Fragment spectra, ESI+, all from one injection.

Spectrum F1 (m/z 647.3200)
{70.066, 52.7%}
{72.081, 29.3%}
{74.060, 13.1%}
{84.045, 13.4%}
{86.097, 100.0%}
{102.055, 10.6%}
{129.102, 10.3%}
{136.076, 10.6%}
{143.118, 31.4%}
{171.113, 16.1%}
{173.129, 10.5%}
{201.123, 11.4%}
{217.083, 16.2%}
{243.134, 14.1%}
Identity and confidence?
Fragments with one fitting formula: 173.129 C8H17N2O2+, 171.113 C8H15N2O2+, 143.118 C7H15N2O+, 136.076 C8H10NO+, 102.055 C4H8NO2+, 86.097 C5H12N+, 84.045 C4H6NO+, 74.060 C3H8NO+, 72.081 C4H10N+, 70.066 C4H8N+. No confident formula. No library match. Retention time: 170 s.

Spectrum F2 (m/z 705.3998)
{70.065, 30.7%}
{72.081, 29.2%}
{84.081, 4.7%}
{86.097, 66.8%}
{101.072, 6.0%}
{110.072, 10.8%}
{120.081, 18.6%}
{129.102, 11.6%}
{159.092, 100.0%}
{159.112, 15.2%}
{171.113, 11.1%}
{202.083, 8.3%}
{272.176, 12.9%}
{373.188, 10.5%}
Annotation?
Fragments with one fitting formula: 171.113 C8H15N2O2+, 159.092 C10H11N2+, 120.081 C8H10N+, 110.072 C5H8N3+, 101.072 C4H9N2O+, 86.097 C5H12N+, 72.081 C4H10N+, 70.065 C4H8N+. No confident formula. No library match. Retention time: 171 s.

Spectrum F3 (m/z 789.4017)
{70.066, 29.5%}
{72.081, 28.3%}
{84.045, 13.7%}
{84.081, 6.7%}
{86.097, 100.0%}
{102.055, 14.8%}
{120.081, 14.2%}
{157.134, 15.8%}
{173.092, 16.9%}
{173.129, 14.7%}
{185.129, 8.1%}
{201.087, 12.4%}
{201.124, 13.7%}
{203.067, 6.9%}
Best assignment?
Fragments with one fitting formula: 173.129 C8H17N2O2+, 173.092 C7H13N2O3+, 157.134 C8H17N2O+, 120.081 C8H10N+, 102.055 C4H8NO2+, 86.097 C5H12N+, 84.081 C5H10N+, 84.045 C4H6NO+, 72.081 C4H10N+, 70.066 C4H8N+. No confident formula. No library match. Retention time: 172 s.

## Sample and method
Source: Mus musculus
Acquired on: Q Exactive
Sample metadata: material: caecum; method: reverse phase C18, positive ESI, Q Exactive; extract: methanol-water (1:1)
Dataset: ABX 3D Mouse Plates 1-16
